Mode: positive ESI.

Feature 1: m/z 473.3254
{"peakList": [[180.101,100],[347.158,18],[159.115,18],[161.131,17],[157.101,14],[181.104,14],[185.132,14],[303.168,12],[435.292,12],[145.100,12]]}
Ion formula probably C29H45O5+. Some main peaks are unassigned, so the spectrum may be mixed. Observed at 4.9 min.

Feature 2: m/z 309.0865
{"peakList": [[263.081,100,"C16H11N2O2+ loss of CH2O2"],[206.083,17,"C14H10N2+•"],[281.092,13,"C16H13N2O3+ loss of CO"],[264.084,13],[207.089,7],[235.086,7,"C15H11N2O+ loss of C2H2O3"],[309.087,6,"C17H13N2O4+ precursor"],[205.075,5,"C14H9N2+"],[217.075,3],[180.080,3]]}
[M+H]+ of C17H12N2O4, probably Flazin, O=C(O)c1cc2c([nH]c3ccccc32)c(-c2ccc(CO)o2)n1. (p = 0.81). Observed at 4.9 min.
Ranked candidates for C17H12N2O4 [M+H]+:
  Flazin, O=C(O)c1cc2c([nH]c3ccccc32)c(-c2ccc(CO)o2)n1: 0.81
  other: 0.19

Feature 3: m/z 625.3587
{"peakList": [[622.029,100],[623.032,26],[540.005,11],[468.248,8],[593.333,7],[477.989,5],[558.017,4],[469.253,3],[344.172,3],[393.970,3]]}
Composition C34H49N4O7+; not identified further. A better scan would help confirm this. Some main peaks are unassigned, so the spectrum may be mixed. Observed at 4.9 min.

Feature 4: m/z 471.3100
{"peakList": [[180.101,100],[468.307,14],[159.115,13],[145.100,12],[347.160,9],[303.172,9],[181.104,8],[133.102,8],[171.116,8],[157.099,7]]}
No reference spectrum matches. No confident formula. Low-mass fragments fit 171.116 C13H15+, 133.102 C10H13+. Observed at 4.9 min.

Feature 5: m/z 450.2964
{"peakList": [[450.297,100,"C24H40N3O5+ precursor"],[110.070,30,"C5H8N3+"],[156.075,27,"C6H10N3O2+"],[404.290,27,"C23H38N3O3+ loss of CH2O2"],[136.063,12,"C7H8N2O+•"],[448.279,10],[405.292,9],[406.303,8,"C23H40N3O3+ loss of CO2"],[432.306,7],[447.273,7]]}
Ion formula probably C24H40N3O5+. A better scan would help confirm this. (p = 0.79). Observed at 5.0 min.

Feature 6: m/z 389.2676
{"peakList": [[353.247,100,"C24H33O2+ loss of 2 H2O"],[371.258,34,"C24H35O3+ loss of H2O"],[335.235,30,"C24H31O+ loss of 3 H2O"],[354.251,24],[157.101,22,"C12H13+"],[159.116,21,"C12H15+"],[145.100,21,"C11H13+"],[147.116,18,"C11H15+"],[211.147,18,"C16H19+"],[197.132,18,"C15H17+"]]}
[M+H-H2O]+ of C24H38O5; best candidate, uncertain: 7-Ketodeoxycholic acid, CC(CCC(=O)O)C1CCC2C3C(=O)CC4CC(O)CCC4(C)C3CC(O)C12C. Class: Steroids and steroid derivatives. (p = 0.65). Observed at 5.0 min.
Ranked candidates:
  7-Ketodeoxycholic acid, CC(CCC(=O)O)C1CCC2C3C(=O)CC4CC(O)CCC4(C)C3CC(O)C12C as [M+H-H2O]+: 0.65
  3,12-Diketocholanic acid, CC(CCC(=O)O)C1CCC2C3CCC4CC(=O)CCC4(C)C3CC(=O)C12C as [M+H]+: 0.08
  other: 0.27

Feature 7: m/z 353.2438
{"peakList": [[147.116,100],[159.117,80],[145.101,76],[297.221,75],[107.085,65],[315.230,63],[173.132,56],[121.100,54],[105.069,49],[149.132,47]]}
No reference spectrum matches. No confident formula. Low-mass fragments fit 173.132 C13H17+, 149.132 C11H17+, 147.116 C11H15+, 145.101 C11H13+, 121.100 C9H13+, 107.085 C8H11+, 105.069 C8H9+. Observed at 5.1 min.

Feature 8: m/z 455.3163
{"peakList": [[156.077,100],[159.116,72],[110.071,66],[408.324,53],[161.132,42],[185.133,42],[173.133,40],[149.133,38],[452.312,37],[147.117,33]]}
Ion formula probably C29H43O4+. Observed at 5.3 min.

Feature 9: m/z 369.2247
{"peakList": [[369.224,100,"C18H34NaO6+ precursor"],[355.261,36],[159.115,28],[145.100,28,"C11H13+"],[133.100,25,"C10H13+"],[353.242,25],[183.117,21,"C14H15+"],[157.100,20,"C12H13+"],[147.119,19],[161.132,18,"C12H17+"]]}
Likely formula C18H34O6 ([M+Na]+, ion C18H34NaO6+). Another ion of the same compound would help confirm this. (p = 0.77). Observed at 5.3 min.

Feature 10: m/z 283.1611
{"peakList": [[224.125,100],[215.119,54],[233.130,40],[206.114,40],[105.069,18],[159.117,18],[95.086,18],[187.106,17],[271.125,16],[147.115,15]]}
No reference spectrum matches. No confident formula. Observed at 5.7 min.

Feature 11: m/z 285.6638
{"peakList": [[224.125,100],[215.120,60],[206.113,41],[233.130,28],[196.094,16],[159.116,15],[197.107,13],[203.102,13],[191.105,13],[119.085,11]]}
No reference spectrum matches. No confident formula. Observed at 5.7 min.

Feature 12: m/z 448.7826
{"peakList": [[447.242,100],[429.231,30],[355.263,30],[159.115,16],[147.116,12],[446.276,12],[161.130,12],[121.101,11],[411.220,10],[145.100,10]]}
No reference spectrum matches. No confident formula. Low-mass fragments fit 147.116 C11H15+, 145.100 C11H13+, 121.101 C9H13+. Observed at 5.7 min.

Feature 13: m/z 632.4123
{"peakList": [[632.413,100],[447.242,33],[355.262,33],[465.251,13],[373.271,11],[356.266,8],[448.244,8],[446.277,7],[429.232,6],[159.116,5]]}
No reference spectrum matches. No confident formula. Low-mass fragments fit 159.116 C12H15+. Observed at 5.7 min.

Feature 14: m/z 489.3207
{"peakList": [[487.341,100],[159.116,40,"C12H15+"],[173.132,34,"C13H17+"],[189.164,30,"C14H21+"],[187.148,28,"C14H19+"],[199.148,27,"C15H19+"],[201.163,27,"C15H21+"],[133.101,26,"C10H13+"],[233.154,25],[121.102,24]]}
Ion formula probably C29H45O6+. (p = 0.79). Observed at 5.8 min.

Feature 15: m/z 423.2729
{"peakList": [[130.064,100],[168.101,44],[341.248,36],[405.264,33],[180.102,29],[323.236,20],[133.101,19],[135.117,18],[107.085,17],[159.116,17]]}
Ion formula probably C24H39O6+. A better scan would help confirm this. Observed at 5.8 min.

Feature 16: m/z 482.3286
{"peakList": [[75.027,100,"C3H7S+"],[337.252,77,"C24H33O+"],[269.190,73],[335.237,72,"C24H31O+"],[434.327,71],[307.241,60],[159.116,59,"C12H15+"],[446.308,57,"C27H44NO2S+ loss of 2 H2O"],[353.247,52,"C24H33O2+"],[480.310,51]]}
Likely formula C27H47NO4S ([M+H]+, ion C27H48NO4S+). A better scan would help confirm this. (p = 0.89). Observed at 5.9 min.
Ranked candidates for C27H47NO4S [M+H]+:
  CSCCNC(=O)CCC(C)C1CCC2C3C(O)C(O)C4CC(O)CCC4(C)C3CCC12C: 0.45
  CSCCNC(=O)CCC(C)C1CCC2C3C(O)CC4CC(O)CCC4(C)C3CC(O)C12C: 0.10
  CSCCNC1CCC2(C)C(C1)CC(O)C1C2CC(O)C2(C)C(C(C)CCC(=O)O)CCC12: 0.04
  other: 0.41

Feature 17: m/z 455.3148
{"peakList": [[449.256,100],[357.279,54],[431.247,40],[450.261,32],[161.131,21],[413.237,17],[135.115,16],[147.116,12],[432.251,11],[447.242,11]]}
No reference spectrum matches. No confident formula. Low-mass fragments fit 161.131 C12H17+, 147.116 C11H15+, 135.115 C10H15+. Observed at 6.2 min.

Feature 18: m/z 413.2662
{"peakList": [[413.266,100,"C24H38NaO4+ precursor"],[357.276,11],[147.116,5,"C11H15+"],[161.133,4],[135.115,4],[109.100,3,"C8H13+"],[175.149,2],[95.086,2,"C7H11+"],[215.177,2],[133.099,2]]}
Likely formula C24H38O4 ([M+Na]+, ion C24H38NaO4+). (p = 0.93). Observed at 6.3 min.
Ranked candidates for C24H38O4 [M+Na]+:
  3alpha,12beta-Dihydroxy-5beta-chol-9(11)-en-24-oic Acid, CC(CCC(=O)O)C1CCC2C3CCC4CC(O)CCC4(C)C3=CC(O)C12C: 0.15
  7alpha-hydroxy-3-oxo-5beta-cholan-24-oate, CC(CCC(=O)O)C1CCC2C3C(O)CC4CC(=O)CCC4(C)C3CCC12C: 0.09
  3beta,6beta-Dihydroxychol-4-en-24-oic Acid, CC(CCC(=O)O)C1CCC2C3CC(O)C4=CC(O)CCC4(C)C3CCC12C: 0.04
  other: 0.72

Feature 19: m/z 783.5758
{"peakList": [[357.279,100,"C24H37O2+"],[373.274,83,"C24H37O3+"],[355.263,82,"C24H35O2+"],[391.284,27,"C24H39O4+"],[358.281,26],[356.265,23],[374.277,23],[309.257,18,"C23H33+"],[339.268,15,"C24H35O+"],[337.254,13]]}
Ion formula probably C48H79O8+. (p = 0.59). Observed at 6.5 min.
Ranked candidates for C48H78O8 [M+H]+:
  CC(CCC(=O)OC1CCC2(C)C(C1)CC(O)C1C2CC(O)C2(C)C(C(C)CCC(=O)O)CCC12)C1CCC2C3CCC4CC(O)CCC4(C)C3CC(O)C12C: 0.29
  CC(CCC(=O)O)C1CCC2C3C(O)CC4CC(OC(=O)CCC(C)C5CCC6C7C(O)CC8CC(O)CCC8(C)C7CC(O)C56C)CCC4(C)C3CCC12C: 0.14
  CC(CCC(=O)OC1CCC2(C)C(C1)CC(O)C1C2CC(O)C2(C)C(C(C)CCC(=O)O)CCC12)C1CCC2C3C(O)CC4CC(O)CCC4(C)C3CCC12C: 0.04
  other: 0.53

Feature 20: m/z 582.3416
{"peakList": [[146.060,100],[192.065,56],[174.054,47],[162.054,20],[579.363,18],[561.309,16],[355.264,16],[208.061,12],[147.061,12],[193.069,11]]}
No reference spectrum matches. No confident formula. Observed at 6.5 min.

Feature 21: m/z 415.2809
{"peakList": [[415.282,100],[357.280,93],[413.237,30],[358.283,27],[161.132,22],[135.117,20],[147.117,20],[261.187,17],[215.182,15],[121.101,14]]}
Composition C24H40NaO4+; not identified further. Observed at 6.8 min.

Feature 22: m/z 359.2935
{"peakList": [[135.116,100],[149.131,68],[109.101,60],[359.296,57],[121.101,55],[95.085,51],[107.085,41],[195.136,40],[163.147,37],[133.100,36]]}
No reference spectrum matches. Candidate ion formulas, none certain: C24H39O2+ (79% of fragment height). Assuming C24H39O2+: assigned ions: 163.147 C12H19+, 149.131 C11H17+, 135.116 C10H15+, 133.100 C10H13+, 121.101 C9H13+, 109.101 C8H13+, 107.085 C8H11+, 95.085 C7H11+. Observed at 7.5 min.

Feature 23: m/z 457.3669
{"peakList": [[203.178,100,"C15H23+"],[191.178,66,"C14H23+"],[189.163,25,"C14H21+"],[163.147,17,"C12H19+"],[204.182,14],[249.186,13],[133.099,13],[161.132,12,"C12H17+"],[175.147,12,"C13H19+"],[135.117,12,"C10H15+"]]}
Tentatively Oleanolic acid, CC1(C)CCC2(C(=O)O)CCC3(C)C(=CCC4C5(C)CCC(O)C(C)(C)C5CCC43C)C2C1 or a related isomer (C30H48O3, [M+H]+). (p = 0.69). Observed at 8.2 min.
Ranked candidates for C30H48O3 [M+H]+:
  Oleanolic acid, CC1(C)CCC2(C(=O)O)CCC3(C)C(=CCC4C5(C)CCC(O)C(C)(C)C5CCC43C)C2C1: 0.21
  Ursolic acid, CC1CCC2(C(=O)O)CCC3(C)C(=CCC4C5(C)CCC(O)C(C)(C)C5CCC43C)C2C1C: 0.12
  Katonic acid, CC1(C(=O)O)CCC2(C)CCC3(C)C(=CCC4C5(C)CCC(O)C(C)(C)C5CCC43C)C2C1: 0.07
  Ursolic acid (Malol), CC1CC(C(=O)O)C2CCC3(C)C(=CCC4C5(C)CCC(O)C(C)(C)C5CCC43C)C2C1C: 0.05
  Oleanolic Acid (Caryophyllin), CC1(C)CC(C(=O)O)C2CCC3(C)C(=CCC4C5(C)CCC(O)C(C)(C)C5CCC43C)C2C1: 0.05
  other: 0.50

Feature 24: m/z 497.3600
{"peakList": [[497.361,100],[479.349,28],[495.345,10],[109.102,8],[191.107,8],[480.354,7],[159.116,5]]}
Likely formula C30H50O4 ([M+Na]+, ion C30H50NaO4+). Observed at 8.2 min.

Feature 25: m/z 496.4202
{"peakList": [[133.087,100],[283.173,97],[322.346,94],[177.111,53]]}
Likely formula C26H54O7 ([M+NH4]+, ion C26H58NO7+). Observed at 8.5 min.

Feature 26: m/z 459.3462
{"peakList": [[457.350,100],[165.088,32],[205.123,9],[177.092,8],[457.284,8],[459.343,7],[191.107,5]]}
Ion formula probably C29H47O4+. A better scan would help confirm this. Some main peaks are unassigned, so the spectrum may be mixed. Observed at 8.5 min.

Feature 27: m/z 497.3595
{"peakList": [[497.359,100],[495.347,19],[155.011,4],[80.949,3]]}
Ion formula probably C30H50NaO4+. A better scan would help confirm this. Observed at 8.6 min.

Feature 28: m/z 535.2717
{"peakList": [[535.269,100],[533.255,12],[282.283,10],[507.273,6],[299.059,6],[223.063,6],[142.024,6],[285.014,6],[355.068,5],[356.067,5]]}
Likely siloxane background ion. (p = 0.95). Observed at 8.9 min.

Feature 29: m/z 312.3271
{"peakList": [[312.325,100,"C20H42NO+ precursor"],[88.076,10,"C4H10NO+"],[242.281,4]]}
Likely formula C20H41NO ([M+H]+, ion C20H42NO+). (p = 0.99). Observed at 9.3 min.
Ranked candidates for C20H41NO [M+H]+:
  N-hexadecylbutanamide, CCCCCCCCCCCCCCCCNC(=O)CCC: 0.14
  N-hexadecyl-2-methylpropanamide, CCCCCCCCCCCCCCCCNC(=O)C(C)C: 0.05
  other: 0.81

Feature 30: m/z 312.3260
{"peakList": [[312.326,100,"C20H42NO+ precursor"],[88.076,18,"C4H10NO+"],[310.309,5]]}
Likely formula C20H41NO ([M+H]+, ion C20H42NO+). (p = 0.82). Observed at 9.3 min.
Ranked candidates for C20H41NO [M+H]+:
  4-hexadecylmorpholine, CCCCCCCCCCCCCCCCN1CCOCC1: 0.34
  other: 0.66

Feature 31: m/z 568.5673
{"peakList": [[284.294,100,"C18H38NO+"],[550.557,92],[266.283,42,"C18H36N+"],[551.560,28],[285.295,28],[568.570,15,"C36H74NO3+ precursor"],[282.278,14,"C18H36NO+"],[302.304,14,"C18H40NO2+"],[267.287,8],[552.554,7]]}
Probably Cer 36:0;O2, C36H73NO3, as [M+H]+. (p = 0.89). Observed at 10.0 min.

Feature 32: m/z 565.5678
{"peakList": [[310.311,100],[282.278,81,"C18H36NO+"],[327.337,34,"C20H43N2O+"],[283.283,19],[309.326,19,"C20H41N2+"],[281.296,18,"C18H37N2+"],[311.313,16],[299.308,16],[565.568,10,"C36H73N2O2+ precursor"],[300.309,7]]}
Ion formula probably C36H73N2O2+. The call may need more than this one scan. (p = 0.70). Observed at 10.8 min.
Ranked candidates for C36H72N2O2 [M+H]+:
  N-[2-(hexadecanoylamino)ethyl]octadecanamide, CCCCCCCCCCCCCCCCCC(=O)NCCNC(=O)CCCCCCCCCCCCCCC: 0.10
  CCCCCCCCCCCCCCCC(=O)NCCN(CC)C(=O)CCCCCCCCCCCCCCC (in silico): 0.04
  other: 0.86

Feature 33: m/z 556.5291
{"peakList": [[538.518,100,"C34H68NO3+ loss of H2O"],[284.295,84,"C18H38NO+"],[266.284,40,"C18H36N+"],[520.510,39],[539.524,36],[285.296,23],[254.247,18,"C16H32NO+"],[302.305,15,"C18H40NO2+"],[270.280,15],[521.512,15]]}
Probably Cer 34:0;O3, C34H69NO4, as [M+H]+. (p = 0.87). Observed at 10.8 min.

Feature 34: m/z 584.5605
{"peakList": [[300.289,100,"C18H38NO2+"],[566.550,98,"C36H72NO3+ loss of H2O"],[282.279,87,"C18H36NO+"],[567.552,54],[318.300,44,"C18H40NO3+"],[264.268,41,"C18H34N+"],[283.284,27],[284.296,22],[548.542,19],[265.256,18]]}
Likely formula C36H73NO4 ([M+H]+, ion C36H74NO4+). (p = 0.99). Observed at 11.7 min.

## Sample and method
Sample origin: Rattus norvegicus
Mass spectrometer: impact
This injection: method: C18 reversed-phase UHPLC, positive mode, Bruker maXis Impact; material: cecal content
Tags: GNPS, Metabolomics
